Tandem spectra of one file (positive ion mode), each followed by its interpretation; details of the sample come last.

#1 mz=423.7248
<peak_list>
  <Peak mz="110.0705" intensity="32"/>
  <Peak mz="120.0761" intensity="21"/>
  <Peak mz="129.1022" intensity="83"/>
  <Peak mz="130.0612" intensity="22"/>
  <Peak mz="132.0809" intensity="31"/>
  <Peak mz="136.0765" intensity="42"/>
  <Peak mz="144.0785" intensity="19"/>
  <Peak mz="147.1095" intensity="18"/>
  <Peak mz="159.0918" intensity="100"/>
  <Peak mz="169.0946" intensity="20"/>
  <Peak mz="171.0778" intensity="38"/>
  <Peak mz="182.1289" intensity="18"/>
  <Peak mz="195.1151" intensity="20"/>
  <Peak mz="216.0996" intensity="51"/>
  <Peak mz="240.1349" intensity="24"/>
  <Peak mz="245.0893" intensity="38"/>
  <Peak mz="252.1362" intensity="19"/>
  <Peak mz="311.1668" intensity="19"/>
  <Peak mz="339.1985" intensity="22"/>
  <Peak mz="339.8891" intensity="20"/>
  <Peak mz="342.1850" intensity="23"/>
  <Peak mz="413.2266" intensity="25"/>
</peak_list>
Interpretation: Fragments with one fitting formula: 132.0809 C9H10N+. No formula scored well. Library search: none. tR 3.0 min.

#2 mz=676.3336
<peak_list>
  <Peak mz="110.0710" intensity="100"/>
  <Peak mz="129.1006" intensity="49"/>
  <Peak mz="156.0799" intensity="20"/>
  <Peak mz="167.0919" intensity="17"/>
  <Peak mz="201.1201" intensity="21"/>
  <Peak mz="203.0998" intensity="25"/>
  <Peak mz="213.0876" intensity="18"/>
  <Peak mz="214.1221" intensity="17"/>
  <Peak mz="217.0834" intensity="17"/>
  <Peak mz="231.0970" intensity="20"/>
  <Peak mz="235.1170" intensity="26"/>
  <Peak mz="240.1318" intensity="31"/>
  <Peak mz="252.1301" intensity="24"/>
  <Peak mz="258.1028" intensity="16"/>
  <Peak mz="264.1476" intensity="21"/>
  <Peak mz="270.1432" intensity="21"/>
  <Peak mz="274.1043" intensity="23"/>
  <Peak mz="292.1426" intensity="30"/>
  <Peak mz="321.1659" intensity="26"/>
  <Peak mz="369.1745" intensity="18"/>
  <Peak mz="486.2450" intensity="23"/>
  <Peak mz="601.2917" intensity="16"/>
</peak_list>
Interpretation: Fragments with one fitting formula: 156.0799 C11H10N+. No formula scored well. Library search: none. tR 3.1 min.

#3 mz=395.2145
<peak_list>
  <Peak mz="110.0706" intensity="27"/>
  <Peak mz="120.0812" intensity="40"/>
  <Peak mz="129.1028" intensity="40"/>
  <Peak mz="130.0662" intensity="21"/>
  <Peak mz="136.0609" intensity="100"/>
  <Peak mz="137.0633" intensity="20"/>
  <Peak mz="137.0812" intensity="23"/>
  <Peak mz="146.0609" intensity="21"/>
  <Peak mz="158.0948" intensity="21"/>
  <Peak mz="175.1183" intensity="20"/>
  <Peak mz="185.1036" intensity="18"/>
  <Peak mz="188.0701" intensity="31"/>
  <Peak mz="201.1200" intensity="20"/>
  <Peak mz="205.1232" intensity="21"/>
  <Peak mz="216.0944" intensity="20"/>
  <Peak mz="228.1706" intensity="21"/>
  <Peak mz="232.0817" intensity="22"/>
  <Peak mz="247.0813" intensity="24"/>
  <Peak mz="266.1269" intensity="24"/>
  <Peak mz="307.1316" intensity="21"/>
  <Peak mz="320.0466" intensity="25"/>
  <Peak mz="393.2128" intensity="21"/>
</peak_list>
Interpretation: No formula scored well. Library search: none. tR 3.2 min.

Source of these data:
Organism or sample type: Homo sapiens
Mass spectrometer: maXis
Study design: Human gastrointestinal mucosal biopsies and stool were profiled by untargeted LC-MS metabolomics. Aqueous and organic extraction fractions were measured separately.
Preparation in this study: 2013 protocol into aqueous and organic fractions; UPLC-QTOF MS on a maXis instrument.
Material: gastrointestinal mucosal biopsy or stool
Method: aqueous extract, maXis
Study: Human dataset
Accession: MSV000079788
